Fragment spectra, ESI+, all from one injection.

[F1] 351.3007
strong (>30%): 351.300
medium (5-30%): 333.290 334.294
Likely formula C21H38N2O2 ([M+H]+, ion C21H39N2O2+). This scan alone may not settle the call. Elutes at 553 s.
Peaks:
  333.290 = C21H37N2O+ (loss of H2O)
  351.300 = C21H39N2O2+ (precursor)

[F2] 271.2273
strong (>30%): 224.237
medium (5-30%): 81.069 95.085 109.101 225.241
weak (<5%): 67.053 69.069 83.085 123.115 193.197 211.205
Best ion formula, uncertain: C16H31O3+. This spectrum alone may not be enough to confirm it. Some main peaks are unassigned, so the spectrum may be mixed. Elutes at 585 s.

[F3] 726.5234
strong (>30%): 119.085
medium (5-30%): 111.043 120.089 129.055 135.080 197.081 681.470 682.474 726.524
By mass alone: 129.055 C6H9O3+, 119.085 C9H11+. Elutes at 1216 s.

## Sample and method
Organism or sample type: Burkholderia
MS platform: impact
Preparation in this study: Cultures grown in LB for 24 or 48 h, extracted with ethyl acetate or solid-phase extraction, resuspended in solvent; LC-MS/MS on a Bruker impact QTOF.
Sample metadata: extract: solid-phase extraction; medium: LB; strain: Burkholderia thailandensis E264; time: 24 h
Project: Burkholderia trimethoprim LB
Keywords: Burkholderia, Trimethoprim
Accession: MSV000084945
